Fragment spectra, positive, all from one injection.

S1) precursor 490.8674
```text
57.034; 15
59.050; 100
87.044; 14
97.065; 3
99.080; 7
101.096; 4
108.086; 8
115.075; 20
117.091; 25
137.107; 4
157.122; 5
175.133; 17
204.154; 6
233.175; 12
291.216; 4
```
Fragments with one fitting formula: 117.091 C6H13O2+, 115.075 C6H11O2+, 99.080 C6H11O+, 87.044 C4H7O2+, 59.050 C3H7O+, 57.034 C3H5O+. The spectrum may be mixed. RT 14.6 min. Collision energy 30.

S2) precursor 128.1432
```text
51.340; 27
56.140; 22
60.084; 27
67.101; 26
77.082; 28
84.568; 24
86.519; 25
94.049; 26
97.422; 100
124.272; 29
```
Tentative composition C8H18N+. Some main peaks are unassigned, so the spectrum may be mixed. RT 14.6 min. Collision energy 30.

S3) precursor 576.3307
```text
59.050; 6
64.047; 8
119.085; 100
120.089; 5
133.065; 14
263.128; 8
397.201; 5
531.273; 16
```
Precursor loses C2H7N to 531.273. Fragments with one fitting formula: 119.085 C9H11+, 59.050 C3H7O+. Candidate ion formulas, none certain: C35H46NO6+ (83% of fragment height). RT 14.6 min. Collision energy 30.

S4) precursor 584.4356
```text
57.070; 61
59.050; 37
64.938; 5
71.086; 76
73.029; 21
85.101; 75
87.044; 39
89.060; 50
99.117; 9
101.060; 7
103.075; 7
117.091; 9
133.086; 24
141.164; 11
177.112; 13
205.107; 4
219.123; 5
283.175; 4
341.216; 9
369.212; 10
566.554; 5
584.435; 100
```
Ion C29H62NO10+, likely [M+NH4]+ of C29H58O10; structure open. Confidence 0.74. RT 14.6 min. Collision energy 30.
Fragment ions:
  584.435 precursor
  369.212 C16H33O9+
  341.216 C15H33O8+
  283.175 C12H27O7+
  219.123 C10H19O5+
  205.107 C9H17O5+
  177.112 C8H17O4+
  141.164 C10H21+
  117.091 C6H13O2+
  103.075 C5H11O2+
  101.060 C5H9O2+
  99.117 C7H15+
  89.060 C4H9O2+
  87.044 C4H7O2+
  85.101 C6H13+
  73.029 C3H5O2+
  71.086 C5H11+
  59.050 C3H7O+
  57.070 C4H9+

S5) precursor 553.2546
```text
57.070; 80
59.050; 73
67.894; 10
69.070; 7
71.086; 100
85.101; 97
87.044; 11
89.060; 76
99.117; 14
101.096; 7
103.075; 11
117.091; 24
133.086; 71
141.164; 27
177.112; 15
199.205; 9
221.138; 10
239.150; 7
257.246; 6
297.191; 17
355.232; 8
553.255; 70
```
Fragments with one fitting formula: 141.164 C10H21+, 117.091 C6H13O2+, 103.075 C5H11O2+, 101.096 C6H13O+, 99.117 C7H15+, 89.060 C4H9O2+, 87.044 C4H7O2+, 85.101 C6H13+, 71.086 C5H11+, 69.070 C5H9+, 59.050 C3H7O+, 57.070 C4H9+. Possible markers: 89.060 (polyethylene glycol unit). The spectrum may be mixed. RT 14.6 min. Collision energy 30.

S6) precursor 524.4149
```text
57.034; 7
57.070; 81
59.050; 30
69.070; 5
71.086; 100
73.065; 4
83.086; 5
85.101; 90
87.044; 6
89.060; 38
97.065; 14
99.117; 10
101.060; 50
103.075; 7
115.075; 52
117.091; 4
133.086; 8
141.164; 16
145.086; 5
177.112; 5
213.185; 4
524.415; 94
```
Tentative composition C27H58NO8+. Confidence 0.65. RT 14.6 min. Collision energy 30.
Fragment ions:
  524.415 precursor
  145.086 C7H13O3+
  141.164 C10H21+
  115.075 C6H11O2+
  103.075 C5H11O2+
  101.060 C5H9O2+
  99.117 C7H15+
  97.065 C6H9O+
  87.044 C4H7O2+
  85.101 C6H13+
  83.086 C6H11+
  71.086 C5H11+
  69.070 C5H9+
  59.050 C3H7O+
  57.070 C4H9+
  57.034 C3H5O+

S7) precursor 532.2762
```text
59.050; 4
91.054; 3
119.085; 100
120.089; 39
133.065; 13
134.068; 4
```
Fragments with one fitting formula: 119.085 C9H11+. The spectrum may be mixed. RT 14.6 min. Collision energy 30.

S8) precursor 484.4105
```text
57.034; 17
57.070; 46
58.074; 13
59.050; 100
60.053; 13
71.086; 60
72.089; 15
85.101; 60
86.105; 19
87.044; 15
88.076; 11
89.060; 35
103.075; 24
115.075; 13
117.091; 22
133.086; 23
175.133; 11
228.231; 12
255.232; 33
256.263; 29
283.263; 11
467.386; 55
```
Precursor loses NH3 to 467.386. Fragments with one fitting formula: 117.091 C6H13O2+, 115.075 C6H11O2+, 103.075 C5H11O2+, 89.060 C4H9O2+, 88.076 C4H10NO+, 87.044 C4H7O2+, 85.101 C6H13+, 71.086 C5H11+, 59.050 C3H7O+, 57.070 C4H9+, 57.034 C3H5O+. Possible markers: 89.060 (polyethylene glycol unit). RT 14.6 min. Collision energy 30.

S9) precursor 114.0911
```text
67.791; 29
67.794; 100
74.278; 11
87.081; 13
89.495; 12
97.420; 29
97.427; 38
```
Tentative composition C6H12NO+. This scan alone may not settle the call. Some main peaks are unassigned, so the spectrum may be mixed. RT 14.6 min. Collision energy 30.

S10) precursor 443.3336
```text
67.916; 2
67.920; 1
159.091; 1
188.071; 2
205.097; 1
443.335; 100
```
Ion formula C23H48NaO6+; adduct and structure open. This ion alone may not settle the call. RT 14.6 min. Collision energy 30.

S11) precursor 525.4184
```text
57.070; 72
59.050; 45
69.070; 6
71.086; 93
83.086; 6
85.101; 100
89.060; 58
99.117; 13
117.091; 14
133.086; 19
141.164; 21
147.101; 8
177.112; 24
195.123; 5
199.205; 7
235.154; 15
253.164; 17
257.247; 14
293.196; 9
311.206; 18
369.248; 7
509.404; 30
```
Fragments with one fitting formula: 147.101 C7H15O3+, 141.164 C10H21+, 117.091 C6H13O2+, 99.117 C7H15+, 89.060 C4H9O2+, 85.101 C6H13+, 83.086 C6H11+, 71.086 C5H11+, 69.070 C5H9+, 59.050 C3H7O+, 57.070 C4H9+. Possible markers: 89.060 (polyethylene glycol unit). RT 14.6 min. Collision energy 30.

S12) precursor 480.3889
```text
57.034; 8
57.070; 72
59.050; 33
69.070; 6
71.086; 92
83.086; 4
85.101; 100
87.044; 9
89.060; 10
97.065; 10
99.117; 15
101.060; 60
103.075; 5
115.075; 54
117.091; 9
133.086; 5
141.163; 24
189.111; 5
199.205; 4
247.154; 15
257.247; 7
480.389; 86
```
Ion C25H54NO7+, likely [M+NH4]+ of C25H50O7; structure open. Confidence 0.74. RT 14.6 min. Collision energy 30.
Fragment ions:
  480.389 precursor
  257.247 C16H33O2+
  247.154 C12H23O5+
  189.111 C9H17O4+
  141.163 C10H21+
  117.091 C6H13O2+
  115.075 C6H11O2+
  103.075 C5H11O2+
  101.060 C5H9O2+
  99.117 C7H15+
  97.065 C6H9O+
  87.044 C4H7O2+
  85.101 C6H13+
  83.086 C6H11+
  71.086 C5H11+
  69.070 C5H9+
  59.050 C3H7O+
  57.070 C4H9+
  57.034 C3H5O+

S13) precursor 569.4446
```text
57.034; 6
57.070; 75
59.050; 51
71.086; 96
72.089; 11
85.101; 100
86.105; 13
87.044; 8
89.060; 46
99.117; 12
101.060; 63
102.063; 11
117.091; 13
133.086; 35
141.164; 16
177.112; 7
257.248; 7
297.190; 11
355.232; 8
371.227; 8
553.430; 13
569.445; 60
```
Tentative composition C29H62NO9+. The selected precursor is its M+1 isotope peak. Confidence 0.75. RT 14.7 min. Collision energy 30.

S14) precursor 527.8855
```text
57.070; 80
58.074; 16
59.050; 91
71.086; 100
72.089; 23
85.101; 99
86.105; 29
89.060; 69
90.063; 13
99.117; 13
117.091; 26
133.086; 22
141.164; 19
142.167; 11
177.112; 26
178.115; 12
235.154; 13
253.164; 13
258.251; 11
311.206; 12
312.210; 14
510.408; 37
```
Fragments with one fitting formula: 141.164 C10H21+, 117.091 C6H13O2+, 99.117 C7H15+, 89.060 C4H9O2+, 85.101 C6H13+, 71.086 C5H11+, 59.050 C3H7O+, 57.070 C4H9+. Possible markers: 89.060 (polyethylene glycol unit). The spectrum may be mixed. RT 14.7 min. Collision energy 30.

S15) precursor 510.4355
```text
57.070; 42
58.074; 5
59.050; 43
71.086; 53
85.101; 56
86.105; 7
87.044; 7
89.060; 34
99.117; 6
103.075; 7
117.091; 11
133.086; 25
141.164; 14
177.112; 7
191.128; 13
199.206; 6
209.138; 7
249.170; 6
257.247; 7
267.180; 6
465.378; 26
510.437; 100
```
Tentatively CCCCCCCCCCCCOCC(C)OCC(C)OCC(C)OCCOCCOCCO or a related isomer (C27H56O7, [M+NH4]+). Confidence 0.51. RT 14.7 min. Collision energy 30.
Fragment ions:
  510.437 precursor
  465.378 C25H53O7+ (loss of C2H7N)
  267.180 C12H27O6+
  257.247 C16H33O2+
  249.170 C12H25O5+
  209.138 C9H21O5+
  199.206 C13H27O+
  191.128 C9H19O4+
  141.164 C10H21+
  117.091 C6H13O2+
  103.075 C5H11O2+
  99.117 C7H15+
  87.044 C4H7O2+
  85.101 C6H13+
  71.086 C5H11+
  59.050 C3H7O+
  57.070 C4H9+
Structure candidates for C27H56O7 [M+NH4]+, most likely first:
  CCCCCCCCCCCCOCC(C)OCC(C)OCC(C)OCCOCCOCCO 0.11
  other 0.89

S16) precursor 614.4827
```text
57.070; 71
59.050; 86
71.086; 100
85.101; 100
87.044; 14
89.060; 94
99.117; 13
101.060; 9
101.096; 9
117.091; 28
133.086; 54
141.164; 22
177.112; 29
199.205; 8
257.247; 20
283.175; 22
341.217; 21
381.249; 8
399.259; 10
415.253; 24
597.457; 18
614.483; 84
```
Tentatively CCCCCCCCCCOCC(C)OCC(C)OCC(C)OCCOCCOCCOCCOCCOCCO or a related isomer (C31H64O10, [M+NH4]+). Likely class: Organooxygen compounds. Confidence 0.60. RT 14.7 min. Collision energy 30.
Fragment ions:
  614.483 precursor
  597.457 C31H65O10+ (loss of NH3)
  415.253 C18H39O10+ (loss of C13H29N)
  399.259 C18H39O9+
  341.217 C15H33O8+
  283.175 C12H27O7+
  257.247 C16H33O2+
  199.205 C13H27O+
  177.112 C8H17O4+
  141.164 C10H21+
  117.091 C6H13O2+
  101.096 C6H13O+
  101.060 C5H9O2+
  99.117 C7H15+
  89.060 C4H9O2+
  87.044 C4H7O2+
  85.101 C6H13+
  71.086 C5H11+
  59.050 C3H7O+
  57.070 C4H9+
Structure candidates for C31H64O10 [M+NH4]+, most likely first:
  CCCCCCCCCCOCC(C)OCC(C)OCC(C)OCCOCCOCCOCCOCCOCCO 0.60
  CCCCCCCCCCCCCOCCOCCOCCOCCOCCOCCOCCOCCOCCO 0.06
  other 0.34

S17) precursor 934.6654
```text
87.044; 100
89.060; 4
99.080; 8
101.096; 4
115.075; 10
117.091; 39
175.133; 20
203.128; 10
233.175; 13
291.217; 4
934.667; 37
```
Fragments with one fitting formula: 117.091 C6H13O2+, 115.075 C6H11O2+, 99.080 C6H11O+, 87.044 C4H7O2+. RT 14.7 min. Collision energy 30.

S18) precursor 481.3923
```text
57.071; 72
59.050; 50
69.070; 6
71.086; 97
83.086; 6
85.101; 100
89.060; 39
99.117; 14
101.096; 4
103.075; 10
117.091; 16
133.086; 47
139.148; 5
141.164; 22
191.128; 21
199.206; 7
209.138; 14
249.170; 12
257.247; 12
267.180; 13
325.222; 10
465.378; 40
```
Tentative composition C25H54NO7+. The selected precursor is its M+1 isotope peak. Confidence 0.72. RT 14.7 min. Collision energy 30.

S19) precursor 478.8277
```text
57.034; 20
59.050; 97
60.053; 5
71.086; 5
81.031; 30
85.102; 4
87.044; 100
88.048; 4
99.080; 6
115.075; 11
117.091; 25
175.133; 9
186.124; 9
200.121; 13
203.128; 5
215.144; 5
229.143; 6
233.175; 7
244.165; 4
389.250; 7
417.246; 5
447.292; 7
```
Fragments with one fitting formula: 117.091 C6H13O2+, 115.075 C6H11O2+, 87.044 C4H7O2+, 59.050 C3H7O+, 57.034 C3H5O+. RT 14.7 min. Collision energy 30.

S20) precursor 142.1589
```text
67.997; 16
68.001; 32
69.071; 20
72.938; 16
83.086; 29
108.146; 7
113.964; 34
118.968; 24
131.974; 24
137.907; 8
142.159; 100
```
Ion formula C9H20N+; adduct and structure open. RT 14.7 min. Collision energy 30.

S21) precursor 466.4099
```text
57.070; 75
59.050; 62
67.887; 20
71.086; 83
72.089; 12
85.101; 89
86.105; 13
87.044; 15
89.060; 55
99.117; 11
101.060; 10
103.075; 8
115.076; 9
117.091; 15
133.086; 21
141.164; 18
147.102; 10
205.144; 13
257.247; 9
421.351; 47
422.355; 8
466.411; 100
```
Tentative composition C25H56NO6+. Confidence 0.68. RT 14.7 min. Collision energy 30.
Fragment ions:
  466.411 precursor
  421.351 C23H49O6+ (loss of C2H7N)
  205.144 C10H21O4+
  147.102 C7H15O3+
  141.164 C10H21+
  117.091 C6H13O2+
  115.076 C6H11O2+
  103.075 C5H11O2+
  101.060 C5H9O2+
  99.117 C7H15+
  87.044 C4H7O2+
  85.101 C6H13+
  71.086 C5H11+
  59.050 C3H7O+
  57.070 C4H9+
Structure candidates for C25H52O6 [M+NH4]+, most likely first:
  CCCCCCCCCCOCC(C)OCC(C)OCC(C)OCC(C)OCC(C)O (in silico) 0.12
  CCCCCCCCCCCCOCC(C)OCC(C)OCC(C)OCCOCCO 0.06
  CCCCCCCCCCOC(C)COC(C)COC(C)COC(C)COC(C)CO 0.04
  other 0.78

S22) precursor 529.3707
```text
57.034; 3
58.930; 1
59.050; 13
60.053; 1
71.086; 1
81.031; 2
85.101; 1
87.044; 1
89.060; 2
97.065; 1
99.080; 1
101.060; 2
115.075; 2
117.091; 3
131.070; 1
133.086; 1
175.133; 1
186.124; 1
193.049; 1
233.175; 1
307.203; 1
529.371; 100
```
Fragments with one fitting formula: 131.070 C6H11O3+, 115.075 C6H11O2+, 101.060 C5H9O2+, 99.080 C6H11O+, 97.065 C6H9O+, 89.060 C4H9O2+, 87.044 C4H7O2+, 85.101 C6H13+, 71.086 C5H11+, 59.050 C3H7O+, 57.034 C3H5O+. Candidate ion formulas, none certain: C27H54NaO8+ (89% of fragment height). RT 14.7 min. Collision energy 30.

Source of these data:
Instrument: Thermo Scientific Q Exactive Plus
